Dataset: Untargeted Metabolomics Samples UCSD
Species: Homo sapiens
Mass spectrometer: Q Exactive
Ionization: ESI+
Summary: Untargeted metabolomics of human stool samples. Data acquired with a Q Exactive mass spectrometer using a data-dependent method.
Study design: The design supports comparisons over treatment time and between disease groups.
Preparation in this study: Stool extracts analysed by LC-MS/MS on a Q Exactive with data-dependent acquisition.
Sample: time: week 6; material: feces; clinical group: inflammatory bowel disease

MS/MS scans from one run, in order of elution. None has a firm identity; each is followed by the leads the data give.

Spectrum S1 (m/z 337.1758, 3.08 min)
124.076 16 C7H10NO+
136.076 8 C8H10NO+
164.071 100 C9H10NO2+
165.074 9
182.081 99 C9H12NO3+
183.085 9
Interpretation: Ion formula probably C17H25N2O5+. This ion alone may not settle the call. Estimated probability 0.78.

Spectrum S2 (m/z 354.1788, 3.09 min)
86.096 5 C5H12N+
87.044 4 C4H7O2+
92.126 4
118.086 4 C5H12NO2+
124.076 5 C7H10NO+
130.065 40 C9H8N+
134.096 4 C9H12N+
138.092 5 C8H12NO+
146.060 6 C9H8NO+
160.076 15 C10H10NO+
174.055 5 C10H8NO2+
213.877 4
260.092 4
296.871 4
307.105 12
308.899 5
338.122 5
354.178 100 C18H25N3NaO3+ precursor
Interpretation: Ion formula probably C18H25N3NaO3+. This ion alone may not settle the call. Estimated probability 0.75.

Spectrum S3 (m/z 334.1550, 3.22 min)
130.065 18 C9H8N+
144.081 8 C10H10N+
148.076 3
159.092 3
160.095 4
166.086 9 C9H12NO2+
229.133 10 C14H17N2O+
257.128 100 C15H17N2O2+
258.132 9
259.144 5
285.123 13
303.134 46
Interpretation: Tentatively O=C(O)C(Cc1c[nH]c2ccccc12)NCc1c[nH]c2ccccc12 (C20H19N3O2, [M+H]+). Estimated probability 0.54.
Structure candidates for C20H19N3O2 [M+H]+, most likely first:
- O=C(O)C(Cc1c[nH]c2ccccc12)NCc1c[nH]c2ccccc12: 54%
- other: 46%

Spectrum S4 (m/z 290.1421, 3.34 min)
81.070 11 C6H9+
89.005 12 C3H5OS+
93.070 14 C7H9+
95.085 12 C7H11+
97.065 12 C6H9O+
109.101 11 C8H13+
128.144 15 C8H18N+
130.050 16 C5H8NO3+
144.081 33 C10H10N+
163.006 10 C5H7O4S+
166.086 100 C9H12NO2+
230.121 10 C11H20NO2S+
244.136 35 C12H22NO2S+
246.128 30
257.128 18
271.145 10
273.185 14
290.141 39 C13H24NO4S+ precursor
Interpretation: Ion formula probably C13H24NO4S+. A better scan would help confirm this. Estimated probability 0.75.

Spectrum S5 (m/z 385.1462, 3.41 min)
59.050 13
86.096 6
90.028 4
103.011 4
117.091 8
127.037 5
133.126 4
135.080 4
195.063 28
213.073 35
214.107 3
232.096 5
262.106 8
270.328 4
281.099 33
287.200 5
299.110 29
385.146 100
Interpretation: Fragments with one fitting formula: 135.080 C9H11O+, 117.091 C6H13O2+, 86.096 C5H12N+, 59.050 C3H7O+. No confident formula. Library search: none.

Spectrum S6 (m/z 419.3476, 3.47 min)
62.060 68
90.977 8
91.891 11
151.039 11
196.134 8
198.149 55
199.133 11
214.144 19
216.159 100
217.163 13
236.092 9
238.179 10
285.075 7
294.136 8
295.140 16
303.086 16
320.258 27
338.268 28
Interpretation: Fragments with one fitting formula: 62.060 C2H8NO+. Formula candidates: C22H47N2O5+, score 0.12. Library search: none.

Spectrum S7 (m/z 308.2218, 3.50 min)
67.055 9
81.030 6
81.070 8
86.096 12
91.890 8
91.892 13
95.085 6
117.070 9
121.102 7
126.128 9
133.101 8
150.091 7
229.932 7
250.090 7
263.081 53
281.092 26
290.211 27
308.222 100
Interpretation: Ion formula probably C18H30NO3+.

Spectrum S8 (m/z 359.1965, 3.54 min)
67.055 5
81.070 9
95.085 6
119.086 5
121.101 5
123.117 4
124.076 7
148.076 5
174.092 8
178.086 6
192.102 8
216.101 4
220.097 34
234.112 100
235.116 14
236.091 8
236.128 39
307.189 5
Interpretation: Formula candidates: C20H27N2O4+, score 0.77. The first would be C20H26N2O4 as [M+H]+. Assuming C20H27N2O4+: peaks explained: 236.128 C13H18NO3+, 236.091 C12H14NO4+, 234.112 C13H16NO3+, 220.097 C12H14NO3+, 216.101 C13H14NO2+, 192.102 C11H14NO2+, 178.086 C10H12NO2+, 174.092 C11H12NO+, 148.076 C9H10NO+, 124.076 C7H10NO+, 123.117 C9H15+, 121.101 C9H13+, 119.086 C9H11+, 95.085 C7H11+, 81.070 C6H9+, 67.055 C5H7+. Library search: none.

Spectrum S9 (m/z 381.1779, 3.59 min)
67.055 5 C5H7+
72.081 100 C4H10N+
81.070 9 C6H9+
89.107 60 C4H13N2+
91.054 4 C7H7+
95.085 11 C7H11+
98.060 8 C5H8NO+
109.101 5 C8H13+
115.087 5 C5H11N2O+
121.101 4 C9H13+
145.101 4
229.195 8 C17H25+
257.102 4
257.189 6 C18H25O+
292.227 6
346.274 11
363.300 32
364.304 8
Interpretation: Ion formula probably C20H26N2NaO4+. This ion alone may not settle the call. Estimated probability 0.83.

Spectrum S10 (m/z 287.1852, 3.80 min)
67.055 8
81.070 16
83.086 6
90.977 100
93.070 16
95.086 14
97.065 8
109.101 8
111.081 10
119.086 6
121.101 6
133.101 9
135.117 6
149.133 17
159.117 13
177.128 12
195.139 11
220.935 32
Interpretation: Ion formula probably C15H27O5+. Much of the strong signal is not assigned to this ion.

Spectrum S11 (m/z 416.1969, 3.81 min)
57.070 7 C4H9+
71.086 7 C5H11+
89.060 6
95.086 8 C7H11+
101.060 8 C5H9O2+
107.085 6 C8H11+
119.086 8 C9H11+
130.065 10 C9H8N+
132.012 38
219.936 7
255.197 6
256.136 10
294.136 45 C18H18N2O2+•
297.770 7
302.142 100 C20H18N2O+•
303.145 21
398.234 7
416.197 75 C25H26N3O3+ precursor
Interpretation: Ion formula probably C25H26N3O3+. This ion alone may not settle the call. Estimated probability 0.69.

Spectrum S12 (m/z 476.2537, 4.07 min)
90.977 6
91.891 7
130.065 7 C9H8N+
144.081 20 C10H10N+
166.086 100 C9H12NO2+
167.090 11
172.076 7 C11H10NO+
186.091 48 C12H12NO+
187.095 6
190.087 7 C11H12NO2+
234.113 35 C13H16NO3+
291.170 18 C16H23N2O3+
293.129 11 C18H17N2O2+
294.136 26 C18H18N2O2+•
295.140 6
351.170 43 C21H23N2O3+
359.196 5 C20H27N2O4+
418.212 8 C25H28N3O3+
Interpretation: Ion formula probably C28H34N3O4+. Estimated probability 0.58.

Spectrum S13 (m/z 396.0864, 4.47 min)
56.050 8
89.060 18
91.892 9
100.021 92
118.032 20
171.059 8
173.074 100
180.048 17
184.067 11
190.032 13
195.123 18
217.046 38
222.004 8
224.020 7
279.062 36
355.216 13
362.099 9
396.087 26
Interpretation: Fragments with one fitting formula: 89.060 C4H9O2+, 56.050 C3H6N+. Formula candidates: C16H18N3O7S+, score 0.08. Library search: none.

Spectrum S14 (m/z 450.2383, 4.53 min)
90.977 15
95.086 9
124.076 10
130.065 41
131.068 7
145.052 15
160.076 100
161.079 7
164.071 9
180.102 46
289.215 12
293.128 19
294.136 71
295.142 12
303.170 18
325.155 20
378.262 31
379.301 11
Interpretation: Formula candidates: C26H32N3O4+, score 0.52. The first would be C26H31N3O4 as [M+H]+. Assuming C26H32N3O4+: fragments: 325.155 C19H21N2O3+, 303.170 C17H23N2O3+, 293.128 C18H17N2O2+, 180.102 C10H14NO2+, 164.071 C9H10NO2+, 160.076 C10H10NO+, 130.065 C9H8N+, 124.076 C7H10NO+, 95.086 C7H11+. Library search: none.

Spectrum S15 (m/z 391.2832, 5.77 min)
57.070 20 C4H9+
69.070 14 C5H9+
71.086 31 C5H11+
81.070 23 C6H9+
83.086 13 C6H11+
85.101 10 C6H13+
95.085 29 C7H11+
97.101 14 C7H13+
109.101 15 C8H13+
111.117 7 C8H15+
149.023 100 C8H5O3+
155.143 19 C10H19O+
167.034 7 C8H7O4+
245.226 9 C18H29+
263.237 11 C18H31O+
299.257 10 C18H35O3+
355.284 59
356.287 29
Interpretation: Ion C24H39O4+, likely [M+H]+ of C24H38O4; structure open. Estimated probability 0.76.

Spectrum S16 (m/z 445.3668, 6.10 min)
69.070 6 C5H9+
76.876 4
81.070 10 C6H9+
95.085 11 C7H11+
103.024 5
109.101 8 C8H13+
165.091 100 C10H13O2+
166.094 13
197.081 40
270.980 6
405.192 13
414.843 6
Interpretation: Ion formula probably C29H49O3+. Estimated probability 0.81.

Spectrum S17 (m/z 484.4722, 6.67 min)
57.070 12 C4H9+
70.065 7 C4H8N+
85.101 4 C6H13+
88.076 17 C4H10NO+
89.060 6
102.091 15 C5H12NO+
133.086 4
133.101 9 C10H13+
228.232 14 C14H30NO+
240.232 19 C15H30NO+
241.236 5
243.802 4
255.232 92 C16H31O2+
256.235 12
256.263 100 C16H34NO+
257.267 15
283.263 9 C18H35O2+
484.472 69 C30H62NO3+ precursor
Interpretation: Ion formula probably C30H62NO3+. Estimated probability 0.66.
